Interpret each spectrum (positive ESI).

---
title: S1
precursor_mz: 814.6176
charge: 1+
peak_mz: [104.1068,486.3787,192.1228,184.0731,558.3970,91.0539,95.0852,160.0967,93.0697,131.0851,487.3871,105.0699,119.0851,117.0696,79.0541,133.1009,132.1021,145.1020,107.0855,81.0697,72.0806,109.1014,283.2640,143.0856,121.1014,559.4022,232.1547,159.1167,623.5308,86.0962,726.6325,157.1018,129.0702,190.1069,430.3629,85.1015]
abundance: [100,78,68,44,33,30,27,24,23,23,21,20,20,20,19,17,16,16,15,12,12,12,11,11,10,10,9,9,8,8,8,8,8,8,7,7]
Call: Low-mass fragments fit 160.0967 C7H14NO3+, 159.1167 C12H15+, 143.0856 C11H11+, 133.1009 C10H13+, 132.1021 C6H14NO2+, 131.0851 C10H11+, 129.0702 C10H9+, 121.1014 C9H13+, 119.0851 C9H11+, 117.0696 C9H9+, 109.1014 C8H13+, 107.0855 C8H11+, 105.0699 C8H9+, 104.1068 C5H14NO+, 95.0852 C7H11+, 93.0697 C7H9+, 91.0539 C7H7+, 86.0962 C5H12N+, 85.1015 C6H13+, 81.0697 C6H9+, 79.0541 C6H7+, 72.0806 C4H10N+. No confident formula. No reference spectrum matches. RT = 21.0 min

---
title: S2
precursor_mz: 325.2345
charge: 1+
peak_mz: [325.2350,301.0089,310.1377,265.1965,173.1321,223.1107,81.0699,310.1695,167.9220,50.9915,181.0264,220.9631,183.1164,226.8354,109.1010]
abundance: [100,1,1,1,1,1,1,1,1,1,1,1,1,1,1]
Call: Tentative composition C17H34NaO4+. A better scan would help confirm this. RT = 20.5 min

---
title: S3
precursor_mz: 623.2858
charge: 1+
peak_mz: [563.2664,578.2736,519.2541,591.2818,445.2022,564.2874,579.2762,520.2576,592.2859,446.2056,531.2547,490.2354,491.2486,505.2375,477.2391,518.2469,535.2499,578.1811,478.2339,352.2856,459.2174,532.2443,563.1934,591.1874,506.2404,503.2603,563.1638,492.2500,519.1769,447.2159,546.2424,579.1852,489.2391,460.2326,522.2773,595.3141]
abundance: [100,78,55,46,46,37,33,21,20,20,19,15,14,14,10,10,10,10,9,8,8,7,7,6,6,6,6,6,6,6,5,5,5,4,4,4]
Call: Tentative composition C36H39N4O6+. A better scan would help confirm this. RT = 20.5 min

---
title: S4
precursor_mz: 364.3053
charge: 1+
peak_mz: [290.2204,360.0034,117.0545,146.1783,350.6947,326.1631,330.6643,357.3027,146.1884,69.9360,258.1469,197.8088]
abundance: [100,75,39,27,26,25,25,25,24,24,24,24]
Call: Tentative composition C19H42NO5+. A better scan would help confirm this. RT = 20.4 min

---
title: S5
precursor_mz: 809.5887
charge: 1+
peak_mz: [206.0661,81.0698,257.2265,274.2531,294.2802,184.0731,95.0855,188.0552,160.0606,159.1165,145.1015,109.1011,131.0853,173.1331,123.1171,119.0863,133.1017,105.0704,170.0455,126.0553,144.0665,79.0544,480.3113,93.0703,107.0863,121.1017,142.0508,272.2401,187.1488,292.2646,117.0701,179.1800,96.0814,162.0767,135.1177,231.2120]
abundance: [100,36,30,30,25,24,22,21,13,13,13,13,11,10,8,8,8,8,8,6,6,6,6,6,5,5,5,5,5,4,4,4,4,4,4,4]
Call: Low-mass fragments fit 160.0606 C6H10NO4+, 159.1165 C12H15+, 145.1015 C11H13+, 131.0853 C10H11+, 126.0553 C6H8NO2+, 123.1171 C9H15+, 109.1011 C8H13+, 95.0855 C7H11+, 93.0703 C7H9+, 81.0698 C6H9+, 79.0544 C6H7+. No confident formula. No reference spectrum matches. RT = 20.2 min

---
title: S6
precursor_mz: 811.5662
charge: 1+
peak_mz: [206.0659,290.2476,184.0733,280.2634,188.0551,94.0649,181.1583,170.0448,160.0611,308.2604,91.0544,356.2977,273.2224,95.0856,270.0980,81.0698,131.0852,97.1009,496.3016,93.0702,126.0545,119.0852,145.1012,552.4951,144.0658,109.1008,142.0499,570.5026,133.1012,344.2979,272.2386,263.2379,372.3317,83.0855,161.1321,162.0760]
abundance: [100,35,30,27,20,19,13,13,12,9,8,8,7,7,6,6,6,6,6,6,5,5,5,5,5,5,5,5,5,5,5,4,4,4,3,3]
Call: Low-mass fragments fit 170.0448 C7H8NO4+, 145.1012 C11H13+, 144.0658 C6H10NO3+, 131.0852 C10H11+, 126.0545 C6H8NO2+, 119.0852 C9H11+, 97.1009 C7H13+, 95.0856 C7H11+, 94.0649 C6H8N+, 93.0702 C7H9+, 91.0544 C7H7+, 81.0698 C6H9+. No confident formula. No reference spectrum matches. RT = 20.8 min

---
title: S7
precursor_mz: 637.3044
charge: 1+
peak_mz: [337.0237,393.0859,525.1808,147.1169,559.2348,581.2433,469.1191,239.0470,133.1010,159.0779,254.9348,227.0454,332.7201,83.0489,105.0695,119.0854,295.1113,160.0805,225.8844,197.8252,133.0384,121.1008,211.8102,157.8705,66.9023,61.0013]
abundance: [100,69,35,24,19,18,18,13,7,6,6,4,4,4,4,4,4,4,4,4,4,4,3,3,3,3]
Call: Tentatively CC(C)(C)c1ccc(OP2(=O)OCC3(CO2)COP(=O)(Oc2ccc(C(C)(C)C)cc2C(C)(C)C)OC3)c(C(C)(C)C)c1 (C33H50O8P2, [M+H]+). (p = 0.61). RT = 20.9 min.
Candidates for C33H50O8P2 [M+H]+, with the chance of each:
0.61 CC(C)(C)c1ccc(OP2(=O)OCC3(CO2)COP(=O)(Oc2ccc(C(C)(C)C)cc2C(C)(C)C)OC3)c(C(C)(C)C)c1
0.39 other
Peak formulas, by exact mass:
m/z 581.2433 C29H43O8P2+ (loss of C4H8)
m/z 525.1808 C25H35O8P2+ (loss of C8H16)
m/z 393.0859 C15H23O8P2+
m/z 337.0237 C11H15O8P2+
m/z 239.0470 C11H12O4P+
m/z 147.1169 C11H15+
m/z 133.1010 C10H13+
m/z 119.0854 C9H11+
m/z 105.0695 C8H9+
m/z 83.0489 C5H7O+

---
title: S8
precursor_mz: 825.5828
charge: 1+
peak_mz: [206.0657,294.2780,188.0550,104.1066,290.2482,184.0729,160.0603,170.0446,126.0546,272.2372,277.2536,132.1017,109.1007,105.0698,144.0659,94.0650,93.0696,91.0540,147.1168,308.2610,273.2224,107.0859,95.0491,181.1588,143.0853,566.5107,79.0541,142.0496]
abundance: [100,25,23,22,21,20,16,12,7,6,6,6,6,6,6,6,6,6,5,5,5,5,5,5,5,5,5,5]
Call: Low-mass fragments fit 170.0446 C7H8NO4+, 160.0603 C6H10NO4+, 147.1168 C11H15+, 144.0659 C6H10NO3+, 132.1017 C6H14NO2+, 126.0546 C6H8NO2+, 109.1007 C8H13+, 105.0698 C8H9+, 104.1066 C5H14NO+, 94.0650 C6H8N+, 93.0696 C7H9+, 91.0540 C7H7+. No confident formula. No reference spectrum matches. RT = 20.8 min

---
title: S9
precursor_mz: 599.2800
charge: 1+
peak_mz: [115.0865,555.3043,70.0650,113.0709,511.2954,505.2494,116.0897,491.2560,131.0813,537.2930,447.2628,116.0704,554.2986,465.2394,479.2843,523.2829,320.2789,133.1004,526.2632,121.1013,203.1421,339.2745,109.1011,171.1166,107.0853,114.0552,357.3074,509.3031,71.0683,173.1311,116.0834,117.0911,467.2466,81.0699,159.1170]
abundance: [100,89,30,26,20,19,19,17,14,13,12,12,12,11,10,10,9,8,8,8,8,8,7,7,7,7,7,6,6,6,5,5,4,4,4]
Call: Low-mass fragments fit 171.1166 C13H15+, 131.0813 C5H11N2O2+, 121.1013 C9H13+, 116.0704 C5H10NO2+, 115.0865 C5H11N2O+, 114.0552 C5H8NO2+, 113.0709 C5H9N2O+, 109.1011 C8H13+, 107.0853 C8H11+, 70.0650 C4H8N+. No confident formula. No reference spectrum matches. RT = 20.1 min

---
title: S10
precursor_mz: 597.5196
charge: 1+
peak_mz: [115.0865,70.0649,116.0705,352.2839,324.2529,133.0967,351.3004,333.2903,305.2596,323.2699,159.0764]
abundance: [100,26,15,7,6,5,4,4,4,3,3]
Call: Ion C35H69N2O5+, likely [M+H]+ of C35H68N2O5; structure open. (p = 0.97). RT = 20.2 min.
Candidates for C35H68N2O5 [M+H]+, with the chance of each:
0.10 CCCCCCCCCCCCC(CC(=O)NC(CCCN)C(=O)O)OC(=O)CCCCCCCCCCCC(C)C (in silico)
0.05 CC(C)CCCCCCCCCCCC(=O)OC(CCCCCCCCCC(C)C)CC(=O)NC(CCCN)C(=O)O (in silico)
0.03 CCCCCCCCCCCCCCC(=O)OC(CCCCCCC)CCCCCCC(=O)NC(CCCN)C(=O)O
0.03 5-amino-2-(9-undecanoyloxynonadecanoylamino)pentanoic acid, CCCCCCCCCCC(=O)OC(CCCCCCCCCC)CCCCCCCC(=O)NC(CCCN)C(=O)O
0.79 other
Peak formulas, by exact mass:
m/z 352.2839 C21H38NO3+
m/z 324.2529 C19H34NO3+
m/z 133.0967 C5H13N2O2+
m/z 116.0705 C5H10NO2+
m/z 115.0865 C5H11N2O+
m/z 70.0649 C4H8N+

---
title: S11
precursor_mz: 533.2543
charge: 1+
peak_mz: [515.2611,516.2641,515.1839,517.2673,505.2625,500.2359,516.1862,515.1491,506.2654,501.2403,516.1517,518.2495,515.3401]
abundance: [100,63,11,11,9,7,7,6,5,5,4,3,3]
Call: Tentative composition C33H33N4O3+. A better scan would help confirm this. Much of the strong signal is not assigned to this ion. RT = 21.3 min

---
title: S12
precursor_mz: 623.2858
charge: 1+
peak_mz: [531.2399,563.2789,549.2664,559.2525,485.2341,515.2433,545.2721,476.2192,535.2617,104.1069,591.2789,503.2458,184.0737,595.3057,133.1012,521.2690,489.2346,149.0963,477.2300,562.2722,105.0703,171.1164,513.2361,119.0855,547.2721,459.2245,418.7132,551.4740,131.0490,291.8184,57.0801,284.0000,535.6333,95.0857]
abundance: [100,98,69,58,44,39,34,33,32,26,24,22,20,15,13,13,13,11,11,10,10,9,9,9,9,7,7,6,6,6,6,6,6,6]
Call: Tentative composition C36H39N4O6+. Likely class: Tetrapyrroles and derivatives. (p = 0.80). RT = 21.3 min.
Peak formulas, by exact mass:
m/z 563.2789 C35H37N3O4+•
m/z 503.2458 C34H33NO3+•
m/z 485.2341 C32H29N4O+ (loss of C4H10O5)
m/z 477.2300 C32H31NO3+•
m/z 459.2245 C23H31N4O6+ (loss of C13H8)
m/z 171.1164 C13H15+
m/z 149.0963 C10H13O+
m/z 133.1012 C10H13+
m/z 131.0490 C9H7O+
m/z 119.0855 C9H11+
m/z 105.0703 C8H9+
m/z 104.1069 C5H14NO+
m/z 95.0857 C7H11+

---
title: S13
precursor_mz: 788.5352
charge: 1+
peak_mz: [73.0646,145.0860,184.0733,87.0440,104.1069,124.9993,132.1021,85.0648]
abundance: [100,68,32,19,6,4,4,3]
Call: Low-mass fragments fit 145.0860 C7H13O3+, 104.1069 C5H14NO+, 87.0440 C4H7O2+, 73.0646 C4H9O+. No confident formula. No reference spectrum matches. RT = 20.0 min

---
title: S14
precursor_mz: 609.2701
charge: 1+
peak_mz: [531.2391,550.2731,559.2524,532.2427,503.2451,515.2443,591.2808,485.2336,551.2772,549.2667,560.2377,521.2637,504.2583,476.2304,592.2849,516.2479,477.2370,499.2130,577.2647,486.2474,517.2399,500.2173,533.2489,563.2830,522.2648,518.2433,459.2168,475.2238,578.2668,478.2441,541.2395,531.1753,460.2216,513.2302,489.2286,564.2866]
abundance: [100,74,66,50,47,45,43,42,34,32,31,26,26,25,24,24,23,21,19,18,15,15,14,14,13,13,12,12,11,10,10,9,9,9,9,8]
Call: Ion C35H37N4O6+, likely [M+H]+ of C35H36N4O6; structure open. Likely class: Tetrapyrroles and derivatives. A better scan would help confirm this. (p = 0.81). RT = 20.7 min.
Peak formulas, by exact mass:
m/z 532.2427 C30H34N3O6+ (loss of C5H3N)
m/z 531.2391 C33H31N4O3+ (loss of C2H6O3)
m/z 522.2648 C34H36NO4+ (loss of CHN3O2)
m/z 518.2433 C33H32N3O3+ (loss of C2H5NO3)
m/z 516.2479 C30H34N3O5+ (loss of C5H3NO)
m/z 515.2443 C33H31N4O2+ (loss of C2H6O4)
m/z 500.2173 C29H30N3O5+ (loss of C6H7NO)
m/z 499.2130 C32H27N4O2+ (loss of C3H10O4)
m/z 489.2286 C31H29N4O2+ (loss of C4H8O4)
m/z 485.2336 C32H29N4O+ (loss of C3H8O5)
m/z 477.2370 C28H33N2O5+ (loss of C7H4N2O)
m/z 476.2304 C28H32N2O5+•
m/z 475.2238 C28H31N2O5+ (loss of C7H6N2O)
m/z 460.2216 C27H30N3O4+ (loss of C8H7NO2)

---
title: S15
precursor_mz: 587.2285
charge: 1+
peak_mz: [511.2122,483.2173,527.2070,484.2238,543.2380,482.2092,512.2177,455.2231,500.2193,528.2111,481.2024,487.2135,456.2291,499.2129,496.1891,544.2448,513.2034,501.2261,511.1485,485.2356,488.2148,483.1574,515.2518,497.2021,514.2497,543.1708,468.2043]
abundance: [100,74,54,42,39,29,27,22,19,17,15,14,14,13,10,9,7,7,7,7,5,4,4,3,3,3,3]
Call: Tentative composition C35H31N4O5+. A better scan would help confirm this. (p = 0.73). RT = 21.3 min.
Candidates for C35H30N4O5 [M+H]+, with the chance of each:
0.27 C=CC1=C(C)c2cc3[nH]c(c(C=CC(=O)O)c3C)c3c4nc(cc5[nH]c(cc1n2)c(C)c5C=C)C(C)=C4C(=O)C3C(=O)OC
0.73 other
Peak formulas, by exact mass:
m/z 543.2380 C34H31N4O3+ (loss of CO2)
m/z 527.2070 C33H27N4O3+ (loss of C2H4O2)
m/z 511.2122 C33H27N4O2+ (loss of C2H4O3)
m/z 500.2193 C32H28N4O2+•
m/z 499.2129 C32H27N4O2+ (loss of C3H4O3)
m/z 487.2135 C31H27N4O2+ (loss of C4H4O3)
m/z 481.2024 C32H25N4O+ (loss of C3H6O4)
m/z 456.2291 C31H28N4+•
m/z 455.2231 C31H27N4+ (loss of C4H4O5)

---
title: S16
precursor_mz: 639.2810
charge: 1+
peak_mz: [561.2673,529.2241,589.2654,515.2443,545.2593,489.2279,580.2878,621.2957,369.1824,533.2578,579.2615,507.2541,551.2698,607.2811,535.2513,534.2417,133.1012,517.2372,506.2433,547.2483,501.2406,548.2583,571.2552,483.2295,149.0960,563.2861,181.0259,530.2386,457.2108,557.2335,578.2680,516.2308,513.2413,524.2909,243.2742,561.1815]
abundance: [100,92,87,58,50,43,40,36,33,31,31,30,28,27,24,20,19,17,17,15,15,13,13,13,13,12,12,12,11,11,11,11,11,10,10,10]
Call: Precursor loses C2H4O2 to 579.2615. Low-mass fragments fit 149.0960 C10H13O+, 133.1012 C10H13+. No confident formula. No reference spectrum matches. RT = 20.2 min

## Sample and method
Source given for the study: environmental samples
Acquired on: Q Exactive
Preparation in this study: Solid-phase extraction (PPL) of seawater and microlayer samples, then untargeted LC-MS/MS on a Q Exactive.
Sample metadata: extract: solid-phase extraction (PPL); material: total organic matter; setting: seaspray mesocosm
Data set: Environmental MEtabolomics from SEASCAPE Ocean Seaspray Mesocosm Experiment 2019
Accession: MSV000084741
